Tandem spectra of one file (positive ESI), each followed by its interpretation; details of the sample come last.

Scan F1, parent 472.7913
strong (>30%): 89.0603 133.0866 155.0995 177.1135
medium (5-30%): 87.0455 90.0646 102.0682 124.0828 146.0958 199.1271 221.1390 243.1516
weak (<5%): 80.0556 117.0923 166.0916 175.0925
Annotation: By mass alone: 146.0958 C10H12N+, 133.0866 C6H13O3+, 89.0603 C4H9O2+. No formula scored well. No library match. Observed at 209 s.

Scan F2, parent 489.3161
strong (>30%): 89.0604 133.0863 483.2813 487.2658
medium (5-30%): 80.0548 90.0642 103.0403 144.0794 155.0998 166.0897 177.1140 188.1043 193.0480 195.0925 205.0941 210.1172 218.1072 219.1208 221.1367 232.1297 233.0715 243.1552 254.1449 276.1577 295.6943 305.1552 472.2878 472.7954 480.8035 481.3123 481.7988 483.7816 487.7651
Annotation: Mass differences fit NH3 to 472.2878. By mass alone: 133.0863 C6H13O3+, 89.0604 C4H9O2+. No formula scored well. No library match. Observed at 209 s.

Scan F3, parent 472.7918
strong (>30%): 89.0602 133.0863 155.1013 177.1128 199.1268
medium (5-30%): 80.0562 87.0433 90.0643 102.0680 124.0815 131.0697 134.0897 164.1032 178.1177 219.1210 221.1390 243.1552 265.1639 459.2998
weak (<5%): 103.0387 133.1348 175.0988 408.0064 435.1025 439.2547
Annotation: By mass alone: 133.0863 C6H13O3+, 89.0602 C4H9O2+, 87.0433 C4H7O2+. No formula scored well. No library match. Observed at 210 s.

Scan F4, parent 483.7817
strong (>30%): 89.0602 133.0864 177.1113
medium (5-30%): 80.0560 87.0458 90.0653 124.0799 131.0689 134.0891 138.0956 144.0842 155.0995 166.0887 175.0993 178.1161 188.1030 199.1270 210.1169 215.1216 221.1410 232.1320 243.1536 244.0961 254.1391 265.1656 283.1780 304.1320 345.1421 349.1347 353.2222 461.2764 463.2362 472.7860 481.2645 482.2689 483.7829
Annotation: By mass alone: 133.0864 C6H13O3+, 89.0602 C4H9O2+. No formula scored well. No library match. Observed at 210 s.

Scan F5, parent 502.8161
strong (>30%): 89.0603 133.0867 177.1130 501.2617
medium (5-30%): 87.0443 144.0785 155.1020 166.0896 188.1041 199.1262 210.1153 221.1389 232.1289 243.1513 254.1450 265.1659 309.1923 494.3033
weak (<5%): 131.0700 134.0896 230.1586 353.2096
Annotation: By mass alone: 133.0867 C6H13O3+, 89.0603 C4H9O2+, 87.0443 C4H7O2+. No formula scored well. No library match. Observed at 210 s.

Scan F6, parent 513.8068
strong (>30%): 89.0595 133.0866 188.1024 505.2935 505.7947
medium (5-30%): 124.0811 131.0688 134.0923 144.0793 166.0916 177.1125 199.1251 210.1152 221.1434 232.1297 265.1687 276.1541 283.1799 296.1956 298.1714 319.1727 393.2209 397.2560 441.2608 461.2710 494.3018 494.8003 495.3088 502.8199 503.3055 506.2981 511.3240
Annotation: By mass alone: 133.0866 C6H13O3+, 89.0595 C4H9O2+. No formula scored well. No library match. Observed at 210 s.

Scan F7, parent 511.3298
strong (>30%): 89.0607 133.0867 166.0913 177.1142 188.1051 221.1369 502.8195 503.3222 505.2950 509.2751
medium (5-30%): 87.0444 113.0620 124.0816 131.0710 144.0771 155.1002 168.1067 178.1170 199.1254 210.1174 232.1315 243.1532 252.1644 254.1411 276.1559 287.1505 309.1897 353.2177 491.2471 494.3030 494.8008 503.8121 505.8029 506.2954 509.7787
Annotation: Tentative composition C28H47O8+. A better scan would help confirm this. Much of the strong signal is not assigned to this ion. Observed at 211 s.

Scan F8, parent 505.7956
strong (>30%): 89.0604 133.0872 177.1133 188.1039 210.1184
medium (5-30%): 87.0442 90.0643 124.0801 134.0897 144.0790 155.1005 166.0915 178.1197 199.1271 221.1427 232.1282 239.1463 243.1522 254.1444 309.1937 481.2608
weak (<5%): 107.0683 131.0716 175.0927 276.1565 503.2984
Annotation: By mass alone: 89.0604 C4H9O2+, 87.0442 C4H7O2+. No formula scored well. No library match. Observed at 211 s.

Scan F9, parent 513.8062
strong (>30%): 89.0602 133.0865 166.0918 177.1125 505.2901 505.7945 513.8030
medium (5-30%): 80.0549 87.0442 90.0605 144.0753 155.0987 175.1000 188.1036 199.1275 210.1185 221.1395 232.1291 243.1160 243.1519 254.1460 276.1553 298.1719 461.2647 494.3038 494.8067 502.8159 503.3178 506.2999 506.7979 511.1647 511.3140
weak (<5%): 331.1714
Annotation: By mass alone: 133.0865 C6H13O3+, 89.0602 C4H9O2+, 87.0442 C4H7O2+. No formula scored well. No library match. Observed at 211 s.

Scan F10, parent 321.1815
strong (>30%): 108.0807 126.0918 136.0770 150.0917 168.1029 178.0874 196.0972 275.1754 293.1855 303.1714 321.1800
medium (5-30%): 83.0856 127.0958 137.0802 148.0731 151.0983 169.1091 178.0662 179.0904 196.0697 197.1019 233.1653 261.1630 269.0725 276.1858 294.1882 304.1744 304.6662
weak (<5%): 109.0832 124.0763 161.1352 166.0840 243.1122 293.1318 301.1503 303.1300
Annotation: Likely formula C17H24N2O4 ([M+H]+, ion C17H25N2O4+). Observed at 212 s.
Peak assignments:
- 83.0856 C6H11+
- 108.0807 C7H10N+
- 124.0763 C7H10NO+ (loss of C10H15NO3)
- 126.0918 C7H12NO+ (loss of C10H13NO3)
- 150.0917 C9H12NO+ (loss of C8H13NO3)
- 196.0972 C10H14NO3+ (loss of C7H11NO)
- 233.1653 C14H21N2O+ (loss of C3H4O3)
- 243.1122 C14H15N2O2+ (loss of C3H10O2)
- 275.1754 C16H23N2O2+ (loss of CH2O2)
- 293.1855 C16H25N2O3+ (loss of CO)
- 303.1714 C17H23N2O3+ (loss of H2O)

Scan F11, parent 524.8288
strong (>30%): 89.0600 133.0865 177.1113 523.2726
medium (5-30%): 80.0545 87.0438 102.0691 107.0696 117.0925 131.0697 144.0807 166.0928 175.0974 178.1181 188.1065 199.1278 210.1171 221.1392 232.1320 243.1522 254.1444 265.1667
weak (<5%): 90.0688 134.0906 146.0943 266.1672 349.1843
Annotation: By mass alone: 144.0807 C10H10N+, 133.0865 C6H13O3+, 107.0696 C4H11O3+, 89.0600 C4H9O2+, 87.0438 C4H7O2+. No formula scored well. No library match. Observed at 212 s.

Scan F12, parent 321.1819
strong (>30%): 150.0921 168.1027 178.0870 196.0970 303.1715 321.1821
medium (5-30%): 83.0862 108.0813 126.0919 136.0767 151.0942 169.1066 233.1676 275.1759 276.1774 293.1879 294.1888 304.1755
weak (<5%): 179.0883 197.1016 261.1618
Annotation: Likely formula C17H24N2O4 ([M+H]+, ion C17H25N2O4+). A better scan would help confirm this. Observed at 213 s.
Peak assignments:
- 83.0862 C6H11+
- 108.0813 C7H10N+
- 126.0919 C7H12NO+ (loss of C10H13NO3)
- 178.0870 C10H12NO2+ (loss of C7H13NO2)
- 196.0970 C10H14NO3+ (loss of C7H11NO)
- 275.1759 C16H23N2O2+ (loss of CH2O2)
- 303.1715 C17H23N2O3+ (loss of H2O)
- 321.1821 C17H25N2O4+ (precursor)

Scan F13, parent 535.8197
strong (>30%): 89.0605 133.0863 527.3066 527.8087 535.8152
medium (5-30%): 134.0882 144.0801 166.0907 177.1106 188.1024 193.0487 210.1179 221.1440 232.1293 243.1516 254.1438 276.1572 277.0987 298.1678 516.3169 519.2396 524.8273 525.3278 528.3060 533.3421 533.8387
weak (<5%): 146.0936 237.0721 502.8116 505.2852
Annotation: By mass alone: 144.0801 C10H10N+, 133.0863 C6H13O3+, 89.0605 C4H9O2+. No formula scored well. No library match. Observed at 213 s.

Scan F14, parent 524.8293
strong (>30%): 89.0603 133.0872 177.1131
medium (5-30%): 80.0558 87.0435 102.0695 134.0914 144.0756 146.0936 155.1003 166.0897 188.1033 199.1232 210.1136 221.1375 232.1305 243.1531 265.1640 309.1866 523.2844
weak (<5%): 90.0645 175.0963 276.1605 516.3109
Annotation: By mass alone: 144.0756 C5H10N3O2+, 89.0603 C4H9O2+, 87.0435 C4H7O2+. No formula scored well. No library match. Observed at 214 s.

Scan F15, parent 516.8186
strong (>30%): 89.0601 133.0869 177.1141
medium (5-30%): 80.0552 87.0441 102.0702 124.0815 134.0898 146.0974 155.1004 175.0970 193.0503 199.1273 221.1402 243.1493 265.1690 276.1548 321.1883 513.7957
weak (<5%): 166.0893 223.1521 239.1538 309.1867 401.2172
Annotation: By mass alone: 89.0601 C4H9O2+, 87.0441 C4H7O2+. No formula scored well. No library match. Observed at 214 s.

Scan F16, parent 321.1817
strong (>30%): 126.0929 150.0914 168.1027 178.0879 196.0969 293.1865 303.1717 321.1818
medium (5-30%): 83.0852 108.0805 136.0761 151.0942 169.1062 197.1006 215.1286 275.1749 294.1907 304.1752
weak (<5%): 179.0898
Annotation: Tentative composition C17H25N2O4+. A better scan would help confirm this. Observed at 215 s.

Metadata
Species: Homo sapiens
Instrument: maXis
Study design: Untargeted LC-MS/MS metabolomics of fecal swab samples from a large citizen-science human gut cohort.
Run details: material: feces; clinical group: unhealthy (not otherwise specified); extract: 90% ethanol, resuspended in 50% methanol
Title: AmericanGut3K dataset
